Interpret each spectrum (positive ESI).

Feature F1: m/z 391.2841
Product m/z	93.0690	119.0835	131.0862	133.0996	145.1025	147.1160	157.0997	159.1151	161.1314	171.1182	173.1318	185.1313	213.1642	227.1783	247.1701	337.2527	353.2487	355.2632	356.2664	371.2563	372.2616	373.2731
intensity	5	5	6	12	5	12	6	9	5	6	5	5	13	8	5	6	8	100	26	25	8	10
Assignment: The ion is C24H39O4+. This scan alone may not settle the call. Retention 211 s.

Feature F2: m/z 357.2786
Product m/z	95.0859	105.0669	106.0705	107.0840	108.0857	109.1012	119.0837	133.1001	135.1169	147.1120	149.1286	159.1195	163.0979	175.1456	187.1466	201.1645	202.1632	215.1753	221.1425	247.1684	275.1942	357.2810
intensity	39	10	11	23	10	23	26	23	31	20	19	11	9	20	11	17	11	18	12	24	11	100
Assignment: By mass alone: 147.1120 C6H15N2O2+, 133.1001 C10H13+, 109.1012 C8H13+. No confident formula. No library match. Retention 204 s.

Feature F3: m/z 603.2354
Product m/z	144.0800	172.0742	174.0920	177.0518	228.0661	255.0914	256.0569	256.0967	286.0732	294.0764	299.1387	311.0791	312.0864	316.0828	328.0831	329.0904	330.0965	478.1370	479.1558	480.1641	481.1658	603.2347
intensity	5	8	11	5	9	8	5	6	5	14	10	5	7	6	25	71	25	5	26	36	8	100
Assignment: By mass alone: 144.0800 C10H10N+. No confident formula. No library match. Retention 205 s.

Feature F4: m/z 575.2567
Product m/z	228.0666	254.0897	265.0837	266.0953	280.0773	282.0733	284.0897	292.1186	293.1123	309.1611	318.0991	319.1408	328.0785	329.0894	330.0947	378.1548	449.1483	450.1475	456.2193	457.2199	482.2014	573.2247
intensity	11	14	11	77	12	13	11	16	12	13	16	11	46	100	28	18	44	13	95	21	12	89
ann	-	-	C17H13O3+	-	-	-	C16H14NO4+	C12H19FNO6+	-	-	-	-	-	C20H13N2O3+	-	C22H22N2O4+•	C25H22FN2O5+	-	C29H29FN2O2+•	-	-	-
Assignment: Likely formula C33H35FN2O6 ([M+H]+, ion C33H36FN2O6+). This scan alone may not settle the call. Retention 205 s.
Ranked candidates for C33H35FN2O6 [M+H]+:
- CC(C)c1c(C(=O)Nc2ccccc2)c(-c2ccccc2O)c(-c2ccc(F)cc2)n1CCC(O)CC(O)CC(=O)O (in silico) 0.05
- CC(C)c1c(C(=O)Nc2ccccc2)c(-c2ccccc2)c(-c2ccc(F)cc2O)n1CCC(O)CC(O)CC(=O)O (in silico) 0.03
- CC(C)c1c(C(=O)Nc2ccccc2)c(-c2cccc(O)c2)c(-c2ccc(F)cc2)n1CCC(O)CC(O)CC(=O)O (in silico) 0.03
- CC(C)c1c(C(=O)Nc2ccccc2)c(-c2ccc(O)cc2)c(-c2ccc(F)cc2)n1CCC(O)CC(O)CC(=O)O (in silico) 0.03
- something else 0.86

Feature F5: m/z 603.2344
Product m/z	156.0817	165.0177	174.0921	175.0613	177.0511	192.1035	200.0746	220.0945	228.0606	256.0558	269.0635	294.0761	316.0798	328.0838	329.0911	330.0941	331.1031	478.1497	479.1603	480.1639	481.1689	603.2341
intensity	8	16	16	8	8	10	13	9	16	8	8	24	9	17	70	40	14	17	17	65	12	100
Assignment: No confident formula. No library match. Retention 206 s.

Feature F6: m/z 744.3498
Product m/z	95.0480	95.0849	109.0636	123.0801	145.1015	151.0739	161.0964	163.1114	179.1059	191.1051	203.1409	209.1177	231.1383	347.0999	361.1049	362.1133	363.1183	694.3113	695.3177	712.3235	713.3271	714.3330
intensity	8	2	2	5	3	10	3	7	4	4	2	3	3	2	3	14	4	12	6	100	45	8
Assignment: The ion is C41H50N3O10+. Retention 206 s.

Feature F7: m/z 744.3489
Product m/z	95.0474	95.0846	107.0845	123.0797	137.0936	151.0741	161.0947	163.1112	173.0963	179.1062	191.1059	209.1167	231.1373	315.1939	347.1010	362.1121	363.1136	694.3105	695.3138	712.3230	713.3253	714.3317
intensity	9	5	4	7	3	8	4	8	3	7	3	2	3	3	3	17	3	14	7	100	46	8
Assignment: The ion is C41H50N3O10+. Retention 207 s.

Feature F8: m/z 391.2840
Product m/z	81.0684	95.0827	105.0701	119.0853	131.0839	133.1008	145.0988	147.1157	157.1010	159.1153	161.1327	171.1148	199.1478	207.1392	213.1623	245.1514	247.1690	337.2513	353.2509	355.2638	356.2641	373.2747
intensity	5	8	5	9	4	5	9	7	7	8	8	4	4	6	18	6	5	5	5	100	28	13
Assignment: The ion is C24H39O4+. This scan alone may not settle the call. Retention 212 s.

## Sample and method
Sample origin: Homo sapiens
Instrument: maXis
Study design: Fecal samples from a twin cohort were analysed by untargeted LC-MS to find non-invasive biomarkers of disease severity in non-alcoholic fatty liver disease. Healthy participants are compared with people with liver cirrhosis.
Material: feces
Method: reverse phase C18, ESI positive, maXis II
Clinical group: liver cirrhosis
Extract: methanol-water (1:1)
Dataset: twin study
Repository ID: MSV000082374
